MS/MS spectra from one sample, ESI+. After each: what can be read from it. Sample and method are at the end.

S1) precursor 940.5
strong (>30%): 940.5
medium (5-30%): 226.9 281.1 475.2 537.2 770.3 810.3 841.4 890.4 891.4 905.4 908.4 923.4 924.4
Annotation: [M+H]+ of C45H73N5O10S3; a weak lead is Hoiamide B, CCCC(C)C(O)C(C)C1OC(=O)C(C(C)O)NC(=O)C(C(C)CC)OC(=O)C(C)C(O)C(C(C)CC)NC(=O)C2(C)CSC(=N2)C2(C)CSC(=N2)c2csc(n2)CC(OC)C1C or something close to it. A better scan would help confirm this. Observed at 8.4 min.
Candidates for C45H73N5O10S3 [M+H]+, with the chance of each: Hoiamide B, CCCC(C)C(O)C(C)C1OC(=O)C(C(C)O)NC(=O)C(C(C)CC)OC(=O)C(C)C(O)C(C(C)CC)NC(=O)C2(C)CSC(=N2)C2(C)CSC(=N2)c2csc(n2)CC(OC)C1C: 0.35; CCCC(C)C(O)C(C)C1OC(=O)CC(C(C)O)NC(=O)C(C(C)C)OC(=O)C(C)C(O)C(C(C)CC)NC(=O)C2(C)CSC(=N2)C2(C)CSC(=N2)c2csc(n2)CC(OC)C1C: 0.20; other: 0.45

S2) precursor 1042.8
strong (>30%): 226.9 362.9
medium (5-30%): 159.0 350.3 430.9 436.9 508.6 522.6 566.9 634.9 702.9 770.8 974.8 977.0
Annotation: Best ion formula, uncertain: C64H109NNaO8+. Another ion of the same compound would help confirm this. Observed at 11.0 min.

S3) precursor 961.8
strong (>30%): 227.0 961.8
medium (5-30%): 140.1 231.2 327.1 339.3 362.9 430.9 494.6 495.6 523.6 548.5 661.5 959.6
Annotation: Best ion formula, uncertain: C62H106NO6+. What was isolated is the M+1 isotope of that ion. Observed at 11.5 min.

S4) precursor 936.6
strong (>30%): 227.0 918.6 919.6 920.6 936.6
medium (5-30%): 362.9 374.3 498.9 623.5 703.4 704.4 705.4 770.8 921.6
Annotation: Best ion formula, uncertain: C47H88NO13P2+. Another ion of the same compound would help confirm this. Observed at 11.6 min.

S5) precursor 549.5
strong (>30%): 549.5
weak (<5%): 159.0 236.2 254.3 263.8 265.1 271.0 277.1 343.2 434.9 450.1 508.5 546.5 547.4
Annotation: Best ion formula, uncertain: C35H65O4+. Another ion of the same compound would help confirm this. Observed at 12.0 min.

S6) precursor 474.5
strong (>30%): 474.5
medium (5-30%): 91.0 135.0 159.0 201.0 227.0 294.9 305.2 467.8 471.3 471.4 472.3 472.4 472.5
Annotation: Best ion formula, uncertain: C30H61NNaO+. Another ion of the same compound would help confirm this. Observed at 12.3 min.

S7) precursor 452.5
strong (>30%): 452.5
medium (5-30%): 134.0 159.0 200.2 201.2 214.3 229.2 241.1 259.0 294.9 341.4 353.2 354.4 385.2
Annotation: Best ion formula, uncertain: C30H62NO+. A better scan would help confirm this. Observed at 12.4 min.

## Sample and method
Organism: Cyanobacteria
MS platform: maXis
Preparation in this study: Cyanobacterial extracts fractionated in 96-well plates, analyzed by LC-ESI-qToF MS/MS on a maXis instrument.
Run details: method: LC-ESI-qToF MS/MS, maXis
Title: Cyanobacteria
